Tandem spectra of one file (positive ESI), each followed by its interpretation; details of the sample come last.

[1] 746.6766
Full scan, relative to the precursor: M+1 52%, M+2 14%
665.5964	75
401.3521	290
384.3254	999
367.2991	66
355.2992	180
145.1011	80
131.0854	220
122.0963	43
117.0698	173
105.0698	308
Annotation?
Fragments with one fitting formula: 145.1011 C11H13+, 131.0854 C10H11+, 117.0698 C9H9+, 105.0698 C8H9+. Ranked ion formulas (unconfirmed): C46H88N3O4+, score 0.42. Observed at 14.4 min.

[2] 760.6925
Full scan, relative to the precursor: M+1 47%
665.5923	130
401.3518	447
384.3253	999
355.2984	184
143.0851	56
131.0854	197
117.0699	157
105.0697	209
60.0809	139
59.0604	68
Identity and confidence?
Fragments with one fitting formula: 143.0851 C11H11+, 131.0854 C10H11+, 117.0699 C9H9+, 105.0697 C8H9+, 60.0809 C3H10N+, 59.0604 C2H7N2+. Observed at 14.4 min.

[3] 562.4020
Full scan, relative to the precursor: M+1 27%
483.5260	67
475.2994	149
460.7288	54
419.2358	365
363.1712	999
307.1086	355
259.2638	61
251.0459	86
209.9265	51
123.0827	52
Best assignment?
Ranked ion formulas (unconfirmed): C33H57NO4P+, score 0.30. Observed at 14.4 min.

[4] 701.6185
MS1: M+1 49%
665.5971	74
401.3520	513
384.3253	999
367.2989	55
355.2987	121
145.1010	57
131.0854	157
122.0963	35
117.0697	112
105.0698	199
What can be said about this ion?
[M+H]+ of C44H80N2O4; a weak lead is CCCCCCC(O)CCCCCCCCCCC(=O)NCc1cccc(CNC(=O)CCCCCCCCCCC(O)CCCCCC)c1 or something close to it. Estimated probability 0.54. Observed at 14.4 min.
Annotated peaks: 105.0698 C8H9+; 117.0697 C9H9+; 131.0854 C10H11+; 145.1010 C11H13+; 355.2987 C25H39O+; 367.2989 C26H39O+; 384.3253 C26H42NO+; 401.3520 C26H45N2O+; 665.5971 C44H77N2O2+ (loss of 2 H2O)
Structure candidates for C44H80N2O4 [M+H]+, most likely first: CCCCCCC(O)CCCCCCCCCCC(=O)NCc1cccc(CNC(=O)CCCCCCCCCCC(O)CCCCCC)c1 54%; not listed 46%

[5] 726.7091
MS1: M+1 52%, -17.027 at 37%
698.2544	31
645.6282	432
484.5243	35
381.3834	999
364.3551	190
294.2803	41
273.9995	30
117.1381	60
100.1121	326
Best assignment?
Fragments with one fitting formula: 117.1381 C6H17N2+, 100.1121 C6H14N+. Observed at 14.4 min.

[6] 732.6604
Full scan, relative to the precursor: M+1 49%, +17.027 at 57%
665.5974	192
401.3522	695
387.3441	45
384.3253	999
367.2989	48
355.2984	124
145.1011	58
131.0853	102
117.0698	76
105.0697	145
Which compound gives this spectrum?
Fragments with one fitting formula: 145.1011 C11H13+, 131.0853 C10H11+, 117.0698 C9H9+, 105.0697 C8H9+. Ranked ion formulas (unconfirmed): C45H86N3O4+, score 0.18. Observed at 14.4 min.

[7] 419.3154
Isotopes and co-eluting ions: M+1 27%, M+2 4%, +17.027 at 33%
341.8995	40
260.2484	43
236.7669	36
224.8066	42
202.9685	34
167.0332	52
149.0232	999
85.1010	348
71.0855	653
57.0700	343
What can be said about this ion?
Ranked ion formulas (unconfirmed): C26H43O4+, score 0.84. Under C26H43O4+: fragment formulas: 167.0332 C8H7O4+, 149.0232 C8H5O3+, 85.1010 C6H13+, 71.0855 C5H11+, 57.0700 C4H9+. Observed at 14.5 min.

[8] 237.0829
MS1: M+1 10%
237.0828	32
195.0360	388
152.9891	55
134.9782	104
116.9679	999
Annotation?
Likely calcium adduct ion: CaC8H21O3S+. Estimated probability 0.93. Observed at 14.5 min.

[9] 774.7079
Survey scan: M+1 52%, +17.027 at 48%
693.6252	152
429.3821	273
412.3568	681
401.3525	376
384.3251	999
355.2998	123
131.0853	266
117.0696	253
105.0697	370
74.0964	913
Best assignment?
Fragments with one fitting formula: 131.0853 C10H11+, 117.0696 C9H9+, 105.0697 C8H9+, 74.0964 C4H12N+. Observed at 14.5 min.

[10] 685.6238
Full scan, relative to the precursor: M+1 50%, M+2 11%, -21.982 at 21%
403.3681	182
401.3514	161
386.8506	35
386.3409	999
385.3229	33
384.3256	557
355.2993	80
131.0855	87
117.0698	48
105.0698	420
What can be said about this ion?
Tentative composition C44H81N2O3+. Estimated probability 0.67. Observed at 14.5 min.
Annotated peaks: 105.0698 C8H9+; 117.0698 C9H9+; 131.0855 C10H11+; 355.2993 C25H39O+; 384.3256 C26H42NO+; 386.3409 C26H44NO+; 401.3514 C26H45N2O+; 403.3681 C26H47N2O+
Structure candidates for C44H80N2O3 [M+H]+, most likely first: CCCCCCCCCCCCCCCCCC(=O)NCc1cccc(CNC(=O)CCCCCCCCCCC(O)CCCCCC)c1 15%; CCCCCCCCCCCCCCCCCC(=O)NCc1ccc(CNC(=O)CCCCCCCCCCC(O)CCCCCC)cc1 (in silico) 4%; not listed 81%

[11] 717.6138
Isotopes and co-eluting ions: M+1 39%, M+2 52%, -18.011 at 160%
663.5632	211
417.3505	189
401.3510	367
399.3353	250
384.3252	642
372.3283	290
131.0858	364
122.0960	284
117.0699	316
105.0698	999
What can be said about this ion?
Fragments with one fitting formula: 131.0858 C10H11+, 122.0960 C8H12N+, 117.0699 C9H9+, 105.0698 C8H9+. Observed at 14.5 min.

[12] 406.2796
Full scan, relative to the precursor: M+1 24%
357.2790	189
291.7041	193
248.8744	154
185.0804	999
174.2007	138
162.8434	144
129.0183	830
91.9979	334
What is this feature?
Tentative composition C20H40NO7+. Estimated probability 0.64. Observed at 14.5 min.
Annotated peaks: 129.0183 C5H5O4+; 185.0804 C9H13O4+

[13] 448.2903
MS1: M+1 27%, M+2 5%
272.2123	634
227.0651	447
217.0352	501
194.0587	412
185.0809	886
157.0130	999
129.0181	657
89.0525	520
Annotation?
Tentative composition C22H42NO8+. A better scan would help confirm this. Estimated probability 0.69. Observed at 14.5 min.
Annotated peaks: 129.0181 C5H5O4+; 157.0130 C6H5O5+; 185.0809 C9H13O4+; 272.2123 C19H28O+•
Structure candidates for C22H38O8 [M+NH4]+, most likely first: 2-(2-hexadecanoyloxy-2-oxoethyl)-2-hydroxybutanedioic acid, CCCCCCCCCCCCCCCC(=O)OC(=O)CC(O)(CC(=O)O)C(=O)O 10%; 2-(2-acetyloxy-2-oxoethyl)-2-tetradecoxybutanedioic acid, CCCCCCCCCCCCCCOC(CC(=O)O)(CC(=O)OC(C)=O)C(=O)O 5%; not listed 85%

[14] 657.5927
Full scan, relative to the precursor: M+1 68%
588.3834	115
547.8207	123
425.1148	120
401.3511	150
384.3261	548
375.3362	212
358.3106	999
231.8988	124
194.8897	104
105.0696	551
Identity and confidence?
Tentative composition C42H77N2O3+. Estimated probability 0.65. Observed at 14.5 min.
Annotated peaks: 105.0696 C8H9+; 358.3106 C24H40NO+; 375.3362 C24H43N2O+; 384.3261 C26H42NO+; 401.3511 C26H45N2O+

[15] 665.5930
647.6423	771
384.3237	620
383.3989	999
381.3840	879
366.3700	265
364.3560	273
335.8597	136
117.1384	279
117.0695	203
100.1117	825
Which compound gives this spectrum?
Fragments with one fitting formula: 117.1384 C6H17N2+, 117.0695 C9H9+, 100.1117 C6H14N+. Ranked ion formulas (unconfirmed): C39H77N4O4+, score 0.13. The spectrum may be mixed. Observed at 14.5 min.

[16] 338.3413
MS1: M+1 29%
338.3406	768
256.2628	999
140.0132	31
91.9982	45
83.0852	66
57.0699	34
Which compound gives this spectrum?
[M+H]+ of C22H43NO; a weak lead is N-cyclohexylhexadecanamide, CCCCCCCCCCCCCCCC(=O)NC1CCCCC1 or something close to it. Estimated probability 0.69. Observed at 14.5 min.
Annotated peaks: 83.0852 C6H11+; 256.2628 C16H34NO+ (loss of C6H10); 338.3406 C22H44NO+ precursor
Structure candidates for C22H43NO [M+H]+, most likely first: N-cyclohexylhexadecanamide, CCCCCCCCCCCCCCCC(=O)NC1CCCCC1 69%; not listed 31%

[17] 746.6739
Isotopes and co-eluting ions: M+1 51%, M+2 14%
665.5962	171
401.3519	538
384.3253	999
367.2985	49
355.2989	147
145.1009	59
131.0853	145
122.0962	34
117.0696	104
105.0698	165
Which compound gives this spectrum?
Fragments with one fitting formula: 145.1009 C11H13+, 131.0853 C10H11+, 117.0696 C9H9+, 105.0698 C8H9+. Ranked ion formulas (unconfirmed): C46H88N3O4+, score 0.20. Observed at 14.5 min.

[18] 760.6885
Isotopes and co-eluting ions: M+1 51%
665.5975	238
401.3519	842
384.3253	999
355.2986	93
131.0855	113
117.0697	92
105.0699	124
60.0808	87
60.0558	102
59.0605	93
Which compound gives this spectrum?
Fragments with one fitting formula: 131.0855 C10H11+, 117.0697 C9H9+, 105.0699 C8H9+, 60.0808 C3H10N+, 59.0605 C2H7N2+. Observed at 14.5 min.

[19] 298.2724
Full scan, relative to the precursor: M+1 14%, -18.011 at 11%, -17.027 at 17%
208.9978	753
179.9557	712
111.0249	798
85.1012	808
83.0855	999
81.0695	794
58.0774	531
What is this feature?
Tentative composition C18H36NO2+. A better scan would help confirm this. Estimated probability 0.89. Observed at 14.5 min.
Annotated peaks: 81.0695 C6H9+; 83.0855 C6H11+; 85.1012 C6H13+

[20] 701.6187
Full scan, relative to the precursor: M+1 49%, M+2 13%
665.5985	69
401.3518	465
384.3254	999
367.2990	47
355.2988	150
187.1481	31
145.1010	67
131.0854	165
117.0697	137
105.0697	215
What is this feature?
[M+H]+ of C44H80N2O4; a weak lead is CCCCCCC(O)CCCCCCCCCCC(=O)NCc1cccc(CNC(=O)CCCCCCCCCCC(O)CCCCCC)c1 or something close to it. Class: Fatty Acyls. Estimated probability 0.54. Observed at 14.5 min.
Annotated peaks: 105.0697 C8H9+; 117.0697 C9H9+; 131.0854 C10H11+; 145.1010 C11H13+; 355.2988 C25H39O+; 367.2990 C26H39O+; 384.3254 C26H42NO+; 401.3518 C26H45N2O+; 665.5985 C44H77N2O2+ (loss of 2 H2O)
Structure candidates for C44H80N2O4 [M+H]+, most likely first: CCCCCCC(O)CCCCCCCCCCC(=O)NCc1cccc(CNC(=O)CCCCCCCCCCC(O)CCCCCC)c1 54%; not listed 46%

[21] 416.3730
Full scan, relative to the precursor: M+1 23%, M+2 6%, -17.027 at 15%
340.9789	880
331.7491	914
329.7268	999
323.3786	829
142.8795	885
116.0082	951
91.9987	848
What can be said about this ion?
Tentative composition C24H50NO4+. Some main peaks are unassigned, so the spectrum may be mixed. Observed at 14.5 min.

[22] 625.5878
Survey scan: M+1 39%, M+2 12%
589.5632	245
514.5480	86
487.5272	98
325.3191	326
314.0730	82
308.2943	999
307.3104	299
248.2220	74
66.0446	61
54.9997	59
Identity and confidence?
[M+H]+ of C38H76N2O4; a weak lead is CCCCCCC(O)CCCCCCCCCCC(=O)NCCNC(=O)CCCCCCCCCCC(O)CCCCCC or something close to it. Estimated probability 0.53. Observed at 14.5 min.
Annotated peaks: 248.2220 C13H30NO3+; 307.3104 C20H39N2+; 308.2943 C20H38NO+
Structure candidates for C38H76N2O4 [M+H]+, most likely first: CCCCCCC(O)CCCCCCCCCCC(=O)NCCNC(=O)CCCCCCCCCCC(O)CCCCCC 53%; not listed 47%

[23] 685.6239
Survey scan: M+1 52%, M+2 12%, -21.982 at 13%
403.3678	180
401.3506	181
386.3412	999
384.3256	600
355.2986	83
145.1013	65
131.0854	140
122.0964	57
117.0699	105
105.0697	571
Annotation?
Tentative composition C44H81N2O3+. Estimated probability 0.67. Observed at 14.6 min.
Annotated peaks: 105.0697 C8H9+; 117.0699 C9H9+; 122.0964 C8H12N+; 131.0854 C10H11+; 145.1013 C11H13+; 355.2986 C25H39O+; 384.3256 C26H42NO+; 386.3412 C26H44NO+; 401.3506 C26H45N2O+; 403.3678 C26H47N2O+
Structure candidates for C44H80N2O3 [M+H]+, most likely first: CCCCCCCCCCCCCCCCCC(=O)NCc1cccc(CNC(=O)CCCCCCCCCCC(O)CCCCCC)c1 15%; CCCCCCCCCCCCCCCCCC(=O)NCc1ccc(CNC(=O)CCCCCCCCCCC(O)CCCCCC)cc1 (in silico) 4%; not listed 81%

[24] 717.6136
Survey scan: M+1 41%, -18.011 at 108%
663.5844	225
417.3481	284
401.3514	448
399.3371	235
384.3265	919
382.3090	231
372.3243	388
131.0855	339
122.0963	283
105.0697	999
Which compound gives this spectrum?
Fragments with one fitting formula: 131.0855 C10H11+, 122.0963 C8H12N+, 105.0697 C8H9+. Observed at 14.6 min.

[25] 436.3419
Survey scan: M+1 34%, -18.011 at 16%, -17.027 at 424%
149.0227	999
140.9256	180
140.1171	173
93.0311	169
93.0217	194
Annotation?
Tentative composition C26H46NO4+. Estimated probability 0.77. Observed at 14.6 min.
Annotated peaks: 149.0227 C8H5O3+

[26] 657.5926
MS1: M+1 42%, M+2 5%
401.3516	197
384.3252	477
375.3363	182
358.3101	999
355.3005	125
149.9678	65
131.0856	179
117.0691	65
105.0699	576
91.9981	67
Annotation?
Tentative composition C42H77N2O3+. Estimated probability 0.65. Observed at 14.6 min.
Annotated peaks: 105.0699 C8H9+; 117.0691 C9H9+; 131.0856 C10H11+; 355.3005 C25H39O+; 358.3101 C24H40NO+; 375.3363 C24H43N2O+; 384.3252 C26H42NO+; 401.3516 C26H45N2O+

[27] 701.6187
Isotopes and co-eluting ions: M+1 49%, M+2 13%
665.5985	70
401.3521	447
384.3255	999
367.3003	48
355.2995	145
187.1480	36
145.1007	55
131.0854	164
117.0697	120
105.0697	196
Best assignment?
[M+H]+ of C44H80N2O4; a weak lead is CCCCCCC(O)CCCCCCCCCCC(=O)NCc1cccc(CNC(=O)CCCCCCCCCCC(O)CCCCCC)c1 or something close to it. Class: Fatty Acyls. Estimated probability 0.54. Observed at 14.6 min.
Annotated peaks: 105.0697 C8H9+; 117.0697 C9H9+; 131.0854 C10H11+; 145.1007 C11H13+; 355.2995 C25H39O+; 367.3003 C26H39O+; 384.3255 C26H42NO+; 401.3521 C26H45N2O+; 665.5985 C44H77N2O2+ (loss of 2 H2O)
Structure candidates for C44H80N2O4 [M+H]+, most likely first: CCCCCCC(O)CCCCCCCCCCC(=O)NCc1cccc(CNC(=O)CCCCCCCCCCC(O)CCCCCC)c1 54%; not listed 46%

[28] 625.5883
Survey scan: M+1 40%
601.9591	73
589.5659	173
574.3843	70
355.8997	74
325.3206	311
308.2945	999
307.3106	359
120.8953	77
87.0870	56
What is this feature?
[M+H]+ of C38H76N2O4; a weak lead is CCCCCCC(O)CCCCCCCCCCC(=O)NCCNC(=O)CCCCCCCCCCC(O)CCCCCC or something close to it. Class: Fatty Acyls. Estimated probability 0.54. Observed at 14.6 min.
Annotated peaks: 307.3106 C20H39N2+; 308.2945 C20H38NO+; 325.3206 C20H41N2O+; 589.5659 C38H73N2O2+ (loss of 2 H2O)
Structure candidates for C38H76N2O4 [M+H]+, most likely first: CCCCCCC(O)CCCCCCCCCCC(=O)NCCNC(=O)CCCCCCCCCCC(O)CCCCCC 54%; not listed 46%

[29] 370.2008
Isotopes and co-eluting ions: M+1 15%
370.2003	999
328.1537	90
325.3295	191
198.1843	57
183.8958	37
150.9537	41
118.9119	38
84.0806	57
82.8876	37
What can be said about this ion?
Tentative composition C22H28NO4+. The call may need more than this one scan. Observed at 14.6 min.

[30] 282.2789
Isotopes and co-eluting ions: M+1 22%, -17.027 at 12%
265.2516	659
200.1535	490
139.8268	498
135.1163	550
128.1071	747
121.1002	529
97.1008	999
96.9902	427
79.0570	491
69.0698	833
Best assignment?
Tentatively the lipid FA 18:1 amide (C18H35NO, [M+H]+). Estimated probability 0.58. Observed at 14.6 min.
Annotated peaks: 69.0698 C5H9+; 97.1008 C7H13+; 121.1002 C9H13+; 128.1071 C7H14NO+; 135.1163 C10H15+; 265.2516 C18H33O+ (loss of NH3)

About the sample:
Organism or sample type: Homo sapiens
Mass spectrometer: Thermo Q Exactive Orbitrap
Preparation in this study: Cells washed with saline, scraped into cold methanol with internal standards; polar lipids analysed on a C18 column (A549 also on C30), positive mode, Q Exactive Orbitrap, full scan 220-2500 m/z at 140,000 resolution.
Genotype: wild type
Strain: A549
Material: lung cancer cells
Treatment: 13C3 serine tracer
Method: reversed phase C30, positive mode
Time: 24 hours
Dataset: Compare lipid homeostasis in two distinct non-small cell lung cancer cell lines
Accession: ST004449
